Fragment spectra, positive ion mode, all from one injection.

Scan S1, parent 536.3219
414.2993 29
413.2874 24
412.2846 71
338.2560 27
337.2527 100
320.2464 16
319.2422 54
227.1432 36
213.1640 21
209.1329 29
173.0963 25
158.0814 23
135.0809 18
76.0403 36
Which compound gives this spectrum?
Fragments with one fitting formula: 135.0809 C9H11O+. Retention 609 s.

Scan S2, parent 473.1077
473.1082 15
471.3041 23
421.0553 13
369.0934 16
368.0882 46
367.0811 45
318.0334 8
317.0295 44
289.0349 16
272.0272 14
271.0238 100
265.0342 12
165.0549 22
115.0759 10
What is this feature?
Fragments with one fitting formula: 115.0759 C6H11O2+. Retention 607 s.

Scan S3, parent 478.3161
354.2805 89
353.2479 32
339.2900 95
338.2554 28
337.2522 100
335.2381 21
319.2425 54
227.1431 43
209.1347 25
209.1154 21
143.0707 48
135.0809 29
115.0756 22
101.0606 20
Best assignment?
Tentative composition C27H44NO6+. Retention 605 s.
Peaks:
m/z 354.2805 C24H36NO+
m/z 353.2479 C24H33O2+
m/z 339.2900 C21H39O3+
m/z 335.2381 C24H31O+
m/z 319.2425 C24H31+
m/z 227.1431 C16H19O+
m/z 135.0809 C9H11O+
m/z 115.0756 C6H11O2+
m/z 101.0606 C5H9O2+

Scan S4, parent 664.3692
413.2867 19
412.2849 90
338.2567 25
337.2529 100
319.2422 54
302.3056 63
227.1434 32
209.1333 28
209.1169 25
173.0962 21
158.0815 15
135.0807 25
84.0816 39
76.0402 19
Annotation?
Fragments with one fitting formula: 158.0815 C7H12NO3+, 135.0807 C9H11O+, 84.0816 C5H10N+, 76.0402 C2H6NO2+. Commonly read as 84.0816 (lysine or pipecolate immonium), though other structures fit. Retention 602 s.

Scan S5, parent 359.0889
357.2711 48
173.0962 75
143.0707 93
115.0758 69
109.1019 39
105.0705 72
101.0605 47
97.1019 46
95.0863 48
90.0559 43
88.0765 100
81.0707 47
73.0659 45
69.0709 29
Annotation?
Fragments with one fitting formula: 115.0758 C6H11O2+, 109.1019 C8H13+, 105.0705 C8H9+, 101.0605 C5H9O2+, 97.1019 C7H13+, 95.0863 C7H11+, 90.0559 C3H8NO2+, 88.0765 C4H10NO+, 81.0707 C6H9+. Retention 608 s.

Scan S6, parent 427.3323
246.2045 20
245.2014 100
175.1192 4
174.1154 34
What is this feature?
Formula candidates: C27H43N2O2+ (68% of fragment height). Retention 610 s.

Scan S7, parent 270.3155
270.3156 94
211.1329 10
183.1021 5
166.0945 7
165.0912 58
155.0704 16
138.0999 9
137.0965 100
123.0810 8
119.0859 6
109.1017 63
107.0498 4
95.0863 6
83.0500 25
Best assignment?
Tentative composition C18H40N+. The call may need more than this one scan. Some main peaks are unassigned, so the spectrum may be mixed. Retention 609 s.

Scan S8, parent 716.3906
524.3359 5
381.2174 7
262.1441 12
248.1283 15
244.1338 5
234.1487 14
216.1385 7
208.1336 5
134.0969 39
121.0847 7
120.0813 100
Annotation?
Fragments with one fitting formula: 134.0969 C9H12N+, 120.0813 C8H10N+. Commonly read as 120.0813 (phenylalanine immonium), though other structures fit. Retention 611 s.

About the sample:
Organism or sample type: Fusarium fujikuroi
Acquired on: Q Exactive
Sample: treatment: conditioned medium of R. solanacearum GMI1000 (ralsolamycin producer); medium: high-nitrogen ICI medium (60 mM NH4NO3); material: culture extract
Data set: Fusarium
Accession: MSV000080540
